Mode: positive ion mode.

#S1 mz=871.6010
(57.0704 3) / (59.0497 1) / (67.0547 1) / (71.0860 2) / (73.0289 1) / (81.0702 2) / (83.0858 1) / (85.1014 1) / (87.0442 7) C4H7O2+ / (89.0598 15) C4H9O2+ / (95.0856 2) / (98.9843 2) / (103.0391 14) C4H7O3+ / (103.0751 1) / (131.0704 2) / (133.0861 8) / (147.0657 1) / (171.1380 1) / (177.1124 2) / (199.1695 1) / (227.2012 1) / (311.2944 100) C20H39O2+ / (312.2978 9) / (447.3487 1)
Interpretation: Tentatively CCCCCCCCCCCCCCCCCC(=O)OCCOCCOCCOCCOCCOCCOCCOCCOCCOCCOCCOCCOCC(=O)O or a related isomer (C44H86O16, [M+H]+). Eluted at 8.7 min.
Possible structures for C44H86O16 [M+H]+ (probability): CCCCCCCCCCCCCCCCCC(=O)OCCOCCOCCOCCOCCOCCOCCOCCOCCOCCOCCOCCOCC(=O)O, p=52% | not listed, p=48%

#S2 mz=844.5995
(57.0704 2) / (59.0496 1) / (67.0546 1) / (71.0860 2) / (73.0286 1) / (81.0702 2) / (85.1014 1) / (87.0443 7) C4H7O2+ / (89.0599 16) C4H9O2+ / (95.0857 1) / (97.1013 1) / (103.0391 15) C4H7O3+ / (109.1012 1) / (131.0705 2) / (133.0861 11) / (147.0654 1) / (171.1378 2) / (177.1124 3) / (227.2014 2) / (228.2046 1) / (311.2945 100) C20H39O2+ / (312.2984 10) / (369.3017 4) C22H41O4+
Interpretation: Tentatively CCCCCCCCCCCCCCCCCC(=O)OCCOCCOCCOCCOCCOCCOCCOCCOCCOCCOCCOCC(=O)O or a related isomer (C42H82O15, [M+NH4]+). Class: Carboxylic acids and derivatives. Eluted at 8.7 min.
Possible structures for C42H82O15 [M+NH4]+ (probability): CCCCCCCCCCCCCCCCCC(=O)OCCOCCOCCOCCOCCOCCOCCOCCOCCOCCOCCOCC(=O)O, p=69% | not listed, p=31%

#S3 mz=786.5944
(57.0705 2) / (71.0859 2) / (85.1015 1) / (87.0443 2) / (89.0599 22) C4H9O2+ / (95.0858 1) / (133.0861 12) / (177.1124 2) / (311.2945 100) C20H39O2+ / (312.2978 10) / (355.3211 1)
Interpretation: Tentatively CCCCCCCCCCCCCCCCCC(=O)OCCOCCOCCOCCOCCOCCOCCOCCOCCOCCOCCO or a related isomer (C40H80O13, [M+NH4]+). Class: Fatty Acyls. Eluted at 8.7 min.
Possible structures for C40H80O13 [M+NH4]+ (probability): CCCCCCCCCCCCCCCCCC(=O)OCCOCCOCCOCCOCCOCCOCCOCCOCCOCCOCCO, p=68% | not listed, p=32%

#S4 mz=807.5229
(55.0547 3) C4H7+ / (57.0705 5) C4H9+ / (64.9412 2) / (67.0546 3) C5H7+ / (77.1030 2) / (81.0703 4) C6H9+ / (87.0442 7) C4H7O2+ / (89.0598 32) C4H9O2+ / (93.0701 3) C7H9+ / (95.0857 3) C7H11+ / (103.0127 3) / (105.0705 4) C8H9+ / (109.1012 3) C8H13+ / (133.0861 13) / (185.8705 3) / (230.2402 3) / (252.9655 3) / (343.0359 3) / (485.3051 18) / (784.3267 3) / (807.5233 100) C40H80KO13+ precursor
Interpretation: Tentatively CCCCCCCCCCCCCCCCCC(=O)OCCOCCOCCOCCOCCOCCOCCOCCOCCOCCOCCO or a related isomer (C40H80O13, [M+K]+). This ion alone may not settle the call. Eluted at 8.7 min.

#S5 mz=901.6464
(57.0704 2) / (69.0703 1) / (71.0859 1) / (73.0652 1) / (81.0701 1) / (85.1014 1) / (87.0442 4) / (89.0599 25) C4H9O2+ / (95.0856 1) / (117.0911 1) / (131.0704 1) / (133.0861 13) / (171.1382 5) C10H19O2+ / (172.1416 2) / (177.1123 2) / (227.2010 4) C14H27O2+ / (228.2043 2) / (311.2944 100) C20H39O2+ / (312.2977 9)
Interpretation: Best ion formula, uncertain: C46H93O16+. Eluted at 8.7 min.
Possible structures for C46H92O16 [M+H]+ (probability): CCCCCCCCCCCCCCCCCC(=O)OCCOCCOCCOCCOCCOCCOCCOCCOCCOCCOCCOCCOCCOCCO, p=49% | not listed, p=51%

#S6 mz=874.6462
(57.0704 3) / (71.0859 2) / (73.0652 1) / (85.1013 1) / (87.0442 4) / (89.0599 26) C4H9O2+ / (95.0855 1) / (97.1013 1) / (117.0913 1) / (131.0702 1) / (133.0861 14) / (171.1382 14) C10H19O2+ / (172.1417 4) / (177.1125 3) / (227.2010 11) C14H27O2+ / (228.2045 6) / (311.2945 100) C20H39O2+ / (312.2976 9) / (355.3218 1)
Interpretation: C44H92NO15+; most likely C44H88O15 as [M+NH4]+. No structure assigned. Eluted at 8.7 min.
Possible structures for C44H88O15 [M+NH4]+ (probability): CCCCCCCCCCCCCCCCCC(=O)OCCOCCOCCOCCOCCOCCOCCOCCOCCOCCOCCOCCOCCO (in silico), p=22% | not listed, p=78%

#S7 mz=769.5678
(57.0704 2) / (71.0860 2) / (87.0442 2) / (89.0599 20) C4H9O2+ / (133.0862 10) / (177.1126 2) / (311.2945 100) C20H39O2+ / (312.2976 10)
Interpretation: Tentatively CCCCCCCCCCCCCCCCCC(=O)OCCOCCOCCOCCOCCOCCOCCOCCOCCOCCOCCO or a related isomer (C40H80O13, [M+H]+). Eluted at 8.8 min.
Possible structures for C40H80O13 [M+H]+ (probability): CCCCCCCCCCCCCCCCCC(=O)OCCOCCOCCOCCOCCOCCOCCOCCOCCOCCOCCO, p=67% | not listed, p=33%

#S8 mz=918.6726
(57.0704 3) / (71.0860 2) / (73.0652 1) / (81.0700 1) / (85.1014 1) / (87.0443 5) C4H7O2+ / (89.0599 30) C4H9O2+ / (95.0856 1) / (117.0911 1) / (131.0703 1) / (133.0861 16) / (171.1382 8) C10H19O2+ / (172.1416 3) / (177.1125 4) / (227.2011 7) C14H27O2+ / (228.2044 3) / (311.2945 100) C20H39O2+ / (312.2979 8)
Interpretation: [M+NH4]+ of C46H92O16; probably CCCCCCCCCCCCCCCCCC(=O)OCCOCCOCCOCCOCCOCCOCCOCCOCCOCCOCCOCCOCCOCCO or a near isomer. Class: Fatty Acyls. Eluted at 8.7 min.
Possible structures for C46H92O16 [M+NH4]+ (probability): CCCCCCCCCCCCCCCCCC(=O)OCCOCCOCCOCCOCCOCCOCCOCCOCCOCCOCCOCCOCCOCCO, p=70% | not listed, p=30%

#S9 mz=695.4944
(57.0704 2) / (59.0497 2) / (71.0859 1) / (87.0443 3) / (89.0598 4) C4H9O2+ / (95.0858 1) / (103.0391 15) C4H7O3+ / (103.0754 1) / (133.0861 2) / (147.0651 1) / (311.2944 100) C20H39O2+ / (312.2977 10)
Interpretation: [M+H]+ of C36H70O12; probably CCCCCCCCCCCCCCCCCC(=O)OCCOCCOCCOCCOCCOCCOCCOCCOCC(=O)O or a near isomer. Class: Carboxylic acids and derivatives. Eluted at 8.7 min.
Possible structures for C36H70O12 [M+H]+ (probability): CCCCCCCCCCCCCCCCCC(=O)OCCOCCOCCOCCOCCOCCOCCOCCOCC(=O)O, p=72% | not listed, p=28%

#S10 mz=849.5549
(57.0706 10) C4H9+ / (67.0548 8) C5H7+ / (69.0702 8) C5H9+ / (73.0287 12) C3H5O2+ / (77.8843 6) / (79.0548 11) C6H7+ / (81.0703 30) C6H9+ / (83.0859 9) C6H11+ / (85.1013 9) C6H13+ / (87.0444 29) C4H7O2+ / (89.0599 100) C4H9O2+ / (93.0701 10) C7H9+ / (95.0856 11) C7H11+ / (107.0861 10) C8H11+ / (117.0703 8) C9H9+ / (119.0856 15) C9H11+ / (129.0715 8) / (131.0853 12) C10H11+ / (133.0860 37) / (254.2388 8) / (275.1115 15) C10H20NaO7+ / (311.2964 14) / (319.1379 35) / (363.1643 16) / (426.7259 9) / (628.3066 9) / (849.5571 98) C42H82NaO15+ precursor
Interpretation: Best ion formula, uncertain: C42H82NaO15+. Eluted at 8.7 min.

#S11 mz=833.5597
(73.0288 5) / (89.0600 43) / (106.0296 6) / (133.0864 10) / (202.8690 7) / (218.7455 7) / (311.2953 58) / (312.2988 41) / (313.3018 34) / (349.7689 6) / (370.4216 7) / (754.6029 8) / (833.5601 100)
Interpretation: Composition C42H82NaO14+; not identified further. This ion alone may not settle the call. Eluted at 8.8 min.

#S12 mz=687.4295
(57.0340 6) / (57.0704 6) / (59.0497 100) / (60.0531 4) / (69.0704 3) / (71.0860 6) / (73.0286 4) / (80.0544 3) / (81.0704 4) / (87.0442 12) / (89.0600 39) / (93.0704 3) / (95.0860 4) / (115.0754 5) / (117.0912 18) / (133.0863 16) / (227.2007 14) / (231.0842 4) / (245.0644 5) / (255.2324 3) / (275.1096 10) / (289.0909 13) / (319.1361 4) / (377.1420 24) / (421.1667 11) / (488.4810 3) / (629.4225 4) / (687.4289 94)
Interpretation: Small ions: 117.0912 C6H13O2+, 89.0600 C4H9O2+, 87.0442 C4H7O2+, 71.0860 C5H11+, 59.0497 C3H7O+, 57.0704 C4H9+, 57.0340 C3H5O+. Eluted at 8.7 min.

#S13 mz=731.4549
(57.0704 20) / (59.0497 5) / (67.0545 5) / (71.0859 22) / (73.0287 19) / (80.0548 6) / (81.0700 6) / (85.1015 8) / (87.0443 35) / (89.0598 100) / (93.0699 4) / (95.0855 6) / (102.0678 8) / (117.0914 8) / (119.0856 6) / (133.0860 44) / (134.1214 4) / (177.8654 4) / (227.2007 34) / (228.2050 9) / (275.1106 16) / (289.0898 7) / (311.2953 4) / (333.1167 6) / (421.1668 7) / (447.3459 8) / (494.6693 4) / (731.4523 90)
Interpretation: Small ions: 119.0856 C9H11+, 117.0914 C6H13O2+, 95.0855 C7H11+, 89.0598 C4H9O2+, 87.0443 C4H7O2+, 85.1015 C6H13+, 81.0700 C6H9+, 73.0287 C3H5O2+, 71.0859 C5H11+, 67.0545 C5H7+, 57.0704 C4H9+. Eluted at 8.7 min.

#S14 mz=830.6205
(57.0704 2) / (69.0703 1) / (71.0860 2) / (81.0701 1) / (87.0443 3) / (89.0599 25) C4H9O2+ / (95.0856 1) / (117.0915 1) / (133.0861 13) / (177.1124 3) / (311.2944 100) C20H39O2+ / (312.2978 9)
Interpretation: [M+NH4]+ of C42H84O14; probably CCCCCCCCCCCCCCCCCC(=O)OCCOCCOCCOCCOCCOCCOCCOCCOCCOCCOCCOCCO or a near isomer. Class: Fatty Acyls. Eluted at 8.7 min.
Possible structures for C42H84O14 [M+NH4]+ (probability): CCCCCCCCCCCCCCCCCC(=O)OCCOCCOCCOCCOCCOCCOCCOCCOCCOCCOCCOCCO, p=73% | not listed, p=27%

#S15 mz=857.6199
(57.0704 3) / (69.0703 1) / (71.0859 2) / (81.0701 1) / (85.1013 1) / (87.0443 3) / (89.0599 24) C4H9O2+ / (95.0856 2) / (133.0861 12) / (171.1382 9) C10H19O2+ / (172.1416 3) / (177.1125 2) / (227.2010 7) C14H27O2+ / (228.2043 3) / (311.2944 100) C20H39O2+ / (312.2977 9)
Interpretation: Best ion formula, uncertain: C44H89O15+. Eluted at 8.7 min.

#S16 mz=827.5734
(57.0704 3) / (59.0497 2) / (69.0703 1) / (71.0859 2) / (81.0701 2) / (83.0858 1) / (85.1014 1) / (87.0443 6) C4H7O2+ / (89.0599 10) C4H9O2+ / (95.0857 2) / (97.1014 1) / (103.0391 20) C4H7O3+ / (103.0755 2) / (131.0705 2) / (133.0861 5) / (147.0655 1) / (311.2945 100) C20H39O2+ / (312.2978 9)
Interpretation: Tentatively CCCCCCCCCCCCCCCCCC(=O)OCCOCCOCCOCCOCCOCCOCCOCCOCCOCCOCCOCC(=O)O or a related isomer (C42H82O15, [M+H]+). Class: Carboxylic acids and derivatives. Eluted at 8.7 min.
Possible structures for C42H82O15 [M+H]+ (probability): CCCCCCCCCCCCCCCCCC(=O)OCCOCCOCCOCCOCCOCCOCCOCCOCCOCCOCCOCC(=O)O, p=64% | not listed, p=36%

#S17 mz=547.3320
(73.0652 2) / (87.0443 12) C4H7O2+ / (89.0599 100) C4H9O2+ / (90.0632 1) / (107.0703 3) / (131.0705 2) / (133.0861 47) / (134.0897 1) / (175.0969 2) / (177.1124 8) / (447.3481 2)
Interpretation: [M+H]+ of C24H50O13; probably dodecaethylene glycol, OCCOCCOCCOCCOCCOCCOCCOCCOCCOCCOCCOCCO or a near isomer. Class: Organooxygen compounds. Eluted at 8.7 min.
Possible structures for C24H50O13 [M+H]+ (probability): dodecaethylene glycol, OCCOCCOCCOCCOCCOCCOCCOCCOCCOCCOCCOCCO, p=42% | not listed, p=58%

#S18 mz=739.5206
(57.0704 3) / (59.0497 2) / (69.0703 1) / (71.0859 2) / (81.0701 1) / (83.0857 1) / (85.1014 1) / (87.0442 5) C4H7O2+ / (89.0599 9) C4H9O2+ / (95.0858 1) / (97.1013 1) / (103.0391 18) C4H7O3+ / (103.0755 2) / (131.0704 1) / (133.0861 4) / (147.0652 1) / (311.2944 100) C20H39O2+ / (312.2977 10)
Interpretation: [M+H]+ of C38H74O13; probably CCCCCCCCCCCCCCCCCC(=O)OCCOCCOCCOCCOCCOCCOCCOCCOCCOCC(=O)O or a near isomer. Class: Carboxylic acids and derivatives. Eluted at 8.7 min.
Possible structures for C38H74O13 [M+H]+ (probability): CCCCCCCCCCCCCCCCCC(=O)OCCOCCOCCOCCOCCOCCOCCOCCOCCOCC(=O)O, p=74% | not listed, p=26%

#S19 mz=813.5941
(57.0704 3) / (69.0703 1) / (71.0859 2) / (81.0701 1) / (83.0858 1) / (85.1014 1) / (87.0443 3) / (89.0599 23) C4H9O2+ / (95.0856 2) / (97.1014 1) / (133.0861 11) / (177.1124 2) / (311.2945 100) C20H39O2+ / (312.2977 9)
Interpretation: Tentatively CCCCCCCCCCCCCCCCCC(=O)OCCOCCOCCOCCOCCOCCOCCOCCOCCOCCOCCOCCO or a related isomer (C42H84O14, [M+H]+). Class: Fatty Acyls. Eluted at 8.7 min.
Possible structures for C42H84O14 [M+H]+ (probability): CCCCCCCCCCCCCCCCCC(=O)OCCOCCOCCOCCOCCOCCOCCOCCOCCOCCOCCOCCO, p=67% | not listed, p=33%

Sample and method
Instrument: Q Exactive
Method: C18 RP-UHPLC Q Exactive positive
Run type: blank
Data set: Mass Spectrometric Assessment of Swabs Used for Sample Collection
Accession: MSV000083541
